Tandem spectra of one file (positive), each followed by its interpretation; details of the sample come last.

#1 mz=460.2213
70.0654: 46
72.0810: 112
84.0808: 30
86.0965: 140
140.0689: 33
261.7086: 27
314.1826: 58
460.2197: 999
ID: Low-mass fragments fit 86.0965 C5H12N+, 72.0810 C4H10N+, 70.0654 C4H8N+. Commonly read as 86.0965 (leucine or isoleucine immonium), 70.0654 (proline immonium), though other structures fit. RT 3.0 min.

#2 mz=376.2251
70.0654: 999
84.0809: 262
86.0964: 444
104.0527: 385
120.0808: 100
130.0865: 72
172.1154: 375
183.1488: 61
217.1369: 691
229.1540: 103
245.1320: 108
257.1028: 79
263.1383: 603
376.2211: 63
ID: Main product ions: 263.1383 C14H19N2O3+, 86.0964 C5H12N+, 70.0654 C4H8N+. Ion C20H30N3O4+, likely [M+H]+ of C20H29N3O4; structure open. RT 3.1 min.

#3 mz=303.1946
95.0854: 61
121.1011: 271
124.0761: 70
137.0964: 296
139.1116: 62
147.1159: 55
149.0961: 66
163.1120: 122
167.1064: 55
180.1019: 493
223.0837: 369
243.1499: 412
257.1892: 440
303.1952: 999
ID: Assigned ions: 257.1892 C18H25O+, 163.1120 C11H15O+, 137.0964 C9H13O+, 121.1011 C9H13+. The ion is C19H27O3+. RT 3.1 min.
Structure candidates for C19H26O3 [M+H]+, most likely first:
  CC12CCCC3(OC1=O)C2CCC12CC(=O)C(CCC13C)C2, p=0.10
  CC1(C(=O)O)CCCC2(C)C3=CCC4CC3(CCC12)CC4=O, p=0.10
  Allethrin, C=CCC1=C(C)C(OC(=O)C2C(C=C(C)C)C2(C)C)CC1=O, p=0.07
  CC12CCCC3(COC1=O)C1CCC4CC1(CCC23)CC4=O, p=0.04
  something else, p=0.69

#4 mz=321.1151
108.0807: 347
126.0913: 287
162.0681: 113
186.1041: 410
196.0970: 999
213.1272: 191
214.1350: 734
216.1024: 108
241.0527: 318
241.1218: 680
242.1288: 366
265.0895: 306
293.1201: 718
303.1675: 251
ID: Losses from the precursor: CO to 293.1201. Low-mass fragments fit 126.0913 C7H12NO+, 108.0807 C7H10N+. RT 3.3 min.

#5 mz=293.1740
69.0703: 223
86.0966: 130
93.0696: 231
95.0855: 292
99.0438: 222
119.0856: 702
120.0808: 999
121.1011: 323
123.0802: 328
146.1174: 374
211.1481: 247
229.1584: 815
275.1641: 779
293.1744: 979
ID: Losses from the precursor: H2O to 275.1641, CH2O2 + H2O to 229.1584. Low-mass fragments fit 146.1174 C7H16NO2+, 120.0808 C8H10N+, 119.0856 C9H11+. Commonly read as 120.0808 (phenylalanine immonium), though other structures fit. RT 3.3 min.

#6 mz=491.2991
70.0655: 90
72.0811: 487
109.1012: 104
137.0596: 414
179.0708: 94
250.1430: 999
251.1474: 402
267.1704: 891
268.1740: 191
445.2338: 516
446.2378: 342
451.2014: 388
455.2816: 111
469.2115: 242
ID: Tentative composition C28H43O7+. A better scan would help confirm this. Much of the strong signal is not assigned to this ion. RT 3.4 min.

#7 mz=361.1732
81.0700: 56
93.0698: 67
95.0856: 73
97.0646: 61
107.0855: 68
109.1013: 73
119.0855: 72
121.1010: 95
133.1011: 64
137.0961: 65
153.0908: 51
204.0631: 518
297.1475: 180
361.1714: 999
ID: Low-mass fragments fit 121.1010 C9H13+, 109.1013 C8H13+, 95.0856 C7H11+. RT 3.5 min.

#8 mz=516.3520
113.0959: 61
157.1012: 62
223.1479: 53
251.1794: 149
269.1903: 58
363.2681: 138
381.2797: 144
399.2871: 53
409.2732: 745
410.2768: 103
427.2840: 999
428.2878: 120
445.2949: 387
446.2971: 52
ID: Fragment formulas: 445.2949 C27H41O5+, 427.2840 C27H39O4+. Ion C27H50NO8+, likely [M+NH4]+ of C27H46O8; structure open. Class: Steroids and steroid derivatives. RT 3.5 min.

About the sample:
Organism: Rattus norvegicus
Mass spectrometer: maXis
Preparation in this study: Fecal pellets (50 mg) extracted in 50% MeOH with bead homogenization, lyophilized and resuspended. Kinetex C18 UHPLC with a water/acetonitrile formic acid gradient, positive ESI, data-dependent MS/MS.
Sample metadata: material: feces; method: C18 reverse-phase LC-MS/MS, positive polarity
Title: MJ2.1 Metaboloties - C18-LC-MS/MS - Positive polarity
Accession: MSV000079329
